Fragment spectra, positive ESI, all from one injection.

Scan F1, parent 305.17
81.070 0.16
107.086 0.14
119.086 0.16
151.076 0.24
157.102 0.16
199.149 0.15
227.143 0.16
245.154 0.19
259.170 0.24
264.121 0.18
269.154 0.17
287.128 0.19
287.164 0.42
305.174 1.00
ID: Reads as calcium adduct ion (CaC13H31NO2S+). Confidence 0.53. Observed at 7.1 min.

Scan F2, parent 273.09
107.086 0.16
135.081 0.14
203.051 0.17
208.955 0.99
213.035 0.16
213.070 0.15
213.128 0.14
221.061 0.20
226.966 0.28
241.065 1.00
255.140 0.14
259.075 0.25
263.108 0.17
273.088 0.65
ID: By mass alone: 107.086 C8H11+. Observed at 7.1 min.

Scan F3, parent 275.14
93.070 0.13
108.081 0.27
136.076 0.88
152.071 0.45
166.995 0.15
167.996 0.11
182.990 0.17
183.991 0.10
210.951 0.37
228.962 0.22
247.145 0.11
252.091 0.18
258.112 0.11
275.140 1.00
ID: By mass alone: 152.071 C8H10NO2+, 136.076 C8H10NO+, 108.081 C7H10N+, 93.070 C7H9+. Observed at 7.1 min.

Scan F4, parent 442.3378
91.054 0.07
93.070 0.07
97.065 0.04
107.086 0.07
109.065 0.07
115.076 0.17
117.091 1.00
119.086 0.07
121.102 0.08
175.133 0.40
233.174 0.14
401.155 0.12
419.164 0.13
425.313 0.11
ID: By mass alone: 121.102 C9H13+, 119.086 C9H11+, 117.091 C6H13O2+, 115.076 C6H11O2+, 109.065 C7H9O+, 107.086 C8H11+, 93.070 C7H9+, 91.054 C7H7+. Observed at 7.1 min.

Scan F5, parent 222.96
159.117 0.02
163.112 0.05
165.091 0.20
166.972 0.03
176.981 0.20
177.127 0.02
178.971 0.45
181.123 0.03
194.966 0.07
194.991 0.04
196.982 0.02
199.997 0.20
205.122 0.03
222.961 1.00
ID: Reads as inorganic or metal-containing ion. A better scan would help confirm this. Confidence 0.78. Observed at 7.1 min.

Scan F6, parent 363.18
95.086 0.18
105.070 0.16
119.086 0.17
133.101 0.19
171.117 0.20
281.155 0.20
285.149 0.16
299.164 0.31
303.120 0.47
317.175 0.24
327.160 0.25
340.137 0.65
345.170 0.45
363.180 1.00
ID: By mass alone: 171.117 C13H15+, 133.101 C10H13+, 119.086 C9H11+, 105.070 C8H9+, 95.086 C7H11+. Observed at 7.2 min.

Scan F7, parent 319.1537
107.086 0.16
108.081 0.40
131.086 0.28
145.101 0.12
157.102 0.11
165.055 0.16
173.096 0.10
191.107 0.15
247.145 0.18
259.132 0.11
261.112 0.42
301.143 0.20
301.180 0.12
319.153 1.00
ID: By mass alone: 157.102 C12H13+, 145.101 C11H13+, 131.086 C10H11+, 108.081 C7H10N+, 107.086 C8H11+. Observed at 7.3 min.

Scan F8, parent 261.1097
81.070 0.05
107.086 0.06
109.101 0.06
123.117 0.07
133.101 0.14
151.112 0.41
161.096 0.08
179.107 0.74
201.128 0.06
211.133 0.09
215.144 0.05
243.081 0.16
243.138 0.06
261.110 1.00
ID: By mass alone: 151.112 C10H15O+, 133.101 C10H13+, 123.117 C9H15+, 109.101 C8H13+, 107.086 C8H11+, 81.070 C6H9+. Observed at 7.3 min.

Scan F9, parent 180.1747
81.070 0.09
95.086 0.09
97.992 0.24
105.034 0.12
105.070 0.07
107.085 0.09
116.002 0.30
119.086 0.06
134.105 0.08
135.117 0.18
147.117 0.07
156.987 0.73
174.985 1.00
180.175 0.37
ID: By mass alone: 135.117 C10H15+, 107.085 C8H11+, 95.086 C7H11+, 81.070 C6H9+. Observed at 7.3 min.

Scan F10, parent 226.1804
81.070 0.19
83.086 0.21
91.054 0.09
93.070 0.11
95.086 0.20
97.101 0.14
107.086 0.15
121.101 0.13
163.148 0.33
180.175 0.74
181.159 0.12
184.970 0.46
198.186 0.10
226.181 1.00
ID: By mass alone: 163.148 C12H19+, 121.101 C9H13+, 107.086 C8H11+, 97.101 C7H13+, 95.086 C7H11+, 93.070 C7H9+, 83.086 C6H11+, 81.070 C6H9+. Observed at 7.4 min.

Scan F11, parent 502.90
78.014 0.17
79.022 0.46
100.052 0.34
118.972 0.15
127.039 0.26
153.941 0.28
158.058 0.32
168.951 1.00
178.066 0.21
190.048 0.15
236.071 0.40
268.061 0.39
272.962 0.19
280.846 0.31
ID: By mass alone: 127.039 C6H7O3+. Observed at 7.4 min.

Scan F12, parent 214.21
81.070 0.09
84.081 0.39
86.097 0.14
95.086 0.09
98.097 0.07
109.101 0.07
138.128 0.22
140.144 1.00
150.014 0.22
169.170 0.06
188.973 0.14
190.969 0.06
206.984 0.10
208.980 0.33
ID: No confident match or formula. Observed at 7.4 min.

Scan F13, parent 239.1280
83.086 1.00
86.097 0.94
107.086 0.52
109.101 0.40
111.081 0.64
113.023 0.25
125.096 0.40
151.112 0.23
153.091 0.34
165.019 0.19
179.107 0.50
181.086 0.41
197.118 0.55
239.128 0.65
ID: By mass alone: 151.112 C10H15O+, 125.096 C8H13O+, 113.023 C5H5O3+, 111.081 C7H11O+, 109.101 C8H13+, 107.086 C8H11+, 86.097 C5H12N+, 83.086 C6H11+. Observed at 7.4 min.

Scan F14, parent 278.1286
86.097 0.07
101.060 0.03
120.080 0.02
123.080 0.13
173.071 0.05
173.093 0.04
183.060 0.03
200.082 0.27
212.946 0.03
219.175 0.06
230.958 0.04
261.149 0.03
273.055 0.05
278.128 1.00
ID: By mass alone: 120.080 C8H10N+, 86.097 C5H12N+. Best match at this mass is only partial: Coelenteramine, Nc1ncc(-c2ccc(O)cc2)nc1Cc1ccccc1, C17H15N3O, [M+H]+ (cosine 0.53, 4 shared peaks). Observed at 7.4 min.

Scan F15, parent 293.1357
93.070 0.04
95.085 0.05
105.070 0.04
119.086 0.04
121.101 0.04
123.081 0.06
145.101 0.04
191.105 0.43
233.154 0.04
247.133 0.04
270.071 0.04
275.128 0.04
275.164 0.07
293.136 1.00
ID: By mass alone: 121.101 C9H13+, 119.086 C9H11+, 105.070 C8H9+, 95.085 C7H11+, 93.070 C7H9+. Observed at 7.4 min.

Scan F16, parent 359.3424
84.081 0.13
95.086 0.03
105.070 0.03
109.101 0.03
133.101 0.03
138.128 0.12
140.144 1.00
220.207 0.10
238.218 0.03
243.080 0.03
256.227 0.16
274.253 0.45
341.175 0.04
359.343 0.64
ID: By mass alone: 140.144 C9H18N+, 138.128 C9H16N+, 84.081 C5H10N+. Observed at 7.4 min.

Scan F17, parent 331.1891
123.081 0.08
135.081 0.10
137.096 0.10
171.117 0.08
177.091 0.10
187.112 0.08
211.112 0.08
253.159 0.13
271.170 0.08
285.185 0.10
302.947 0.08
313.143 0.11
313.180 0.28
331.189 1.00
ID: By mass alone: 171.117 C13H15+, 137.096 C9H13O+, 135.081 C9H11O+, 123.081 C8H11O+. Observed at 7.4 min.

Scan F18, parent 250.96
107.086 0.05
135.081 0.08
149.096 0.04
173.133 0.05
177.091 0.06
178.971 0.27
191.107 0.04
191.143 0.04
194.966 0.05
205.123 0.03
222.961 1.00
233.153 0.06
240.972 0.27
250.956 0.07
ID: Reads as inorganic or metal-containing ion. Confidence 0.80. Observed at 7.5 min.

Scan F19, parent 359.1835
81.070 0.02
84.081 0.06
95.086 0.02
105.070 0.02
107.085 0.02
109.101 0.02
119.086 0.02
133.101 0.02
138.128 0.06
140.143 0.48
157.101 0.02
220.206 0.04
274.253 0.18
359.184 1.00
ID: By mass alone: 140.143 C9H18N+, 138.128 C9H16N+, 84.081 C5H10N+. Observed at 7.5 min.

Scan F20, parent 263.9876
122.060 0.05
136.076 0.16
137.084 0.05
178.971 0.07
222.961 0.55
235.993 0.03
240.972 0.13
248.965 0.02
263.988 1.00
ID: Reads as inorganic or metal-containing ion. Confidence 0.80. Observed at 7.5 min.

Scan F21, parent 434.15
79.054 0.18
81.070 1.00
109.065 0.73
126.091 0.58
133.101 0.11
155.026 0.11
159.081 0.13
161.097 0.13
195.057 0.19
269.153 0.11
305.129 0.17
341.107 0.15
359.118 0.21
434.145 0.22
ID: By mass alone: 133.101 C10H13+, 126.091 C7H12NO+, 109.065 C7H9O+, 81.070 C6H9+, 79.054 C6H7+. Observed at 7.5 min.

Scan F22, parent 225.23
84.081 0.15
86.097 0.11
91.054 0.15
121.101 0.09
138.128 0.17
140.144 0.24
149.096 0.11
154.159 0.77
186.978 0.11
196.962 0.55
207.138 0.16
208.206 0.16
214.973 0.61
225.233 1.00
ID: No annotation. Observed at 7.5 min.

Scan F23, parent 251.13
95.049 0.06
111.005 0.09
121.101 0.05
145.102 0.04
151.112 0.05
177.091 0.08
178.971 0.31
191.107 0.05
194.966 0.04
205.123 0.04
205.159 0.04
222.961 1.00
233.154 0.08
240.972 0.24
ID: By mass alone: 121.101 C9H13+, 95.049 C6H7O+. Observed at 7.5 min.

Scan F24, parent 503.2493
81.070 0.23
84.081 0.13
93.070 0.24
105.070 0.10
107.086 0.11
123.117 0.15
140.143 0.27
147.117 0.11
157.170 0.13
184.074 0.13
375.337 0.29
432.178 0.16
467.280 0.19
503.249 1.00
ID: By mass alone: 157.170 C9H21N2+, 147.117 C11H15+, 140.143 C9H18N+, 123.117 C9H15+, 107.086 C8H11+, 105.070 C8H9+, 93.070 C7H9+, 84.081 C5H10N+, 81.070 C6H9+. Observed at 7.5 min.

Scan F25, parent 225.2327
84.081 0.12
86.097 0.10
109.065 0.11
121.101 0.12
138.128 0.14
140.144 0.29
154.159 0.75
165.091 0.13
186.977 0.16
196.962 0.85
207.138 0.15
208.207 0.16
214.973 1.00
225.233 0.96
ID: By mass alone: 154.159 C10H20N+, 140.144 C9H18N+, 138.128 C9H16N+, 86.097 C5H12N+, 84.081 C5H10N+. Observed at 7.6 min.

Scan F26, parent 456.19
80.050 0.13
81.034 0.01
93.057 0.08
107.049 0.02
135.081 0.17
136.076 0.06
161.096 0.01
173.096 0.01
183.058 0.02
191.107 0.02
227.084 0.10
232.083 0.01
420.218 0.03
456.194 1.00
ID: By mass alone: 136.076 C8H10NO+, 107.049 C7H7O+, 80.050 C5H6N+. Observed at 7.6 min.

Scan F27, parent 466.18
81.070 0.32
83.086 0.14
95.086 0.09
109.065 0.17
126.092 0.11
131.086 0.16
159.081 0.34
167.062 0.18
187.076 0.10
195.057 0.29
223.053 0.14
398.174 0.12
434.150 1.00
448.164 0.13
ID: By mass alone: 131.086 C10H11+, 126.092 C7H12NO+, 109.065 C7H9O+, 95.086 C7H11+, 83.086 C6H11+, 81.070 C6H9+. Observed at 7.6 min.

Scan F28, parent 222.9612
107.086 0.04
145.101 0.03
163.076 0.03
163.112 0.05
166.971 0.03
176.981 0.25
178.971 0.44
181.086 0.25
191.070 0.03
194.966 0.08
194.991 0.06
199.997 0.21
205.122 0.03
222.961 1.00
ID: Reads as inorganic or metal-containing ion. A better scan would help confirm this. Confidence 0.78. Observed at 7.6 min.

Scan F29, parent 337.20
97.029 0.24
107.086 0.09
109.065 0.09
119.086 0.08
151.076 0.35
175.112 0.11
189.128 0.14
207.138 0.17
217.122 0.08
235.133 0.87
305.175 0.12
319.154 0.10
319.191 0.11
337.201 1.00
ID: By mass alone: 119.086 C9H11+, 109.065 C7H9O+, 107.086 C8H11+, 97.029 C5H5O2+. Observed at 7.7 min.

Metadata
Species named by the depositors: Pseudonitzschia
Instrument: Q-Exactive
Study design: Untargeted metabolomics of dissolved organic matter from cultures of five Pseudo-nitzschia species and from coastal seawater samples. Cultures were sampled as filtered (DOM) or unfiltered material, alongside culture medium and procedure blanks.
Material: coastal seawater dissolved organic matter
Setting: coastal seawater site
Extract: unfiltered
Data set: Pseudonitzschia Metabolomes
Keywords: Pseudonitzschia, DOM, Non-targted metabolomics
